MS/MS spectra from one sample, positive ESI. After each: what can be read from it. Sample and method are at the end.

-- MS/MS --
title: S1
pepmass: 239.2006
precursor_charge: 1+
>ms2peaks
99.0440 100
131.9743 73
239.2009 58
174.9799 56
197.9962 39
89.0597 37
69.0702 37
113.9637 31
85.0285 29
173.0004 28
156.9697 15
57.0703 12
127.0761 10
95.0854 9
The ion is C15H27O2+. Elutes at 2.6 min.

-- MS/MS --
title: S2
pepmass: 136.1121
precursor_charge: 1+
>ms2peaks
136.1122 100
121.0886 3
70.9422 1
The ion is C9H14N+. A better scan would help confirm this. Elutes at 3.3 min.
Assigned peaks: 121.0886 = C8H11N+•; 136.1122 = precursor

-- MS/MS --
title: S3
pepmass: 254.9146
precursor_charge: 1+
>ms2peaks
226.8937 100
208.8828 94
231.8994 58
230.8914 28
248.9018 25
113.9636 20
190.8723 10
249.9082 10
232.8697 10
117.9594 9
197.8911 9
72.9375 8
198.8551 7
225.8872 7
Likely inorganic or metal-containing ion. Elutes at 6.1 min.

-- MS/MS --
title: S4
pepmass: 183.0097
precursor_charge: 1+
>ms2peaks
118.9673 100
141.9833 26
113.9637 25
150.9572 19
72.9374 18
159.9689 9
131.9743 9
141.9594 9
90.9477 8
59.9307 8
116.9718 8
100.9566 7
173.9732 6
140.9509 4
Likely inorganic or metal-containing ion. Elutes at 10.3 min.

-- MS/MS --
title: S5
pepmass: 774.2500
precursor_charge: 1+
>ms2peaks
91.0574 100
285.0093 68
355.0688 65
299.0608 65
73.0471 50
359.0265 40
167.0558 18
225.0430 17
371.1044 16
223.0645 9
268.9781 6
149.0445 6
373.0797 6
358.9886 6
Likely siloxane background ion. Elutes at 12.2 min.

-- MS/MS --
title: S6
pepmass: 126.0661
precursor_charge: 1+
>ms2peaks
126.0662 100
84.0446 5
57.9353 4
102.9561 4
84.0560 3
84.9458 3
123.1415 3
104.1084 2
Tentatively 2-amino-4-hydroxy-6-methylpyrimidine, Cc1cc(O)nc(N)n1 (C5H7N3O, [M+H]+). Elutes at 12.5 min.

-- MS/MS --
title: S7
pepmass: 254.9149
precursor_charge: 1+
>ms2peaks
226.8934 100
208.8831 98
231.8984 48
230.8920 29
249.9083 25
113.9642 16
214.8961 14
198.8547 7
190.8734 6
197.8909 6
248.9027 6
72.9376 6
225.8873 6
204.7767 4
Likely inorganic or metal-containing ion. Elutes at 14.1 min.

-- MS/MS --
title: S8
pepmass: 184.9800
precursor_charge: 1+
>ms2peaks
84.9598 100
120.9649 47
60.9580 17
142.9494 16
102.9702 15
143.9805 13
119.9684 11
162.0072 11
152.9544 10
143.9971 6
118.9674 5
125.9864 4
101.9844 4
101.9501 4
Losses from the precursor: CH4O to 152.9544, CH2O2 + H2O to 120.9649. Formula: undetermined. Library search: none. Elutes at 14.3 min.

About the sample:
MS platform: Q Exactive
Method: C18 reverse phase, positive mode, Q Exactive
Run type: blank
Study: ONR Primary - Stool
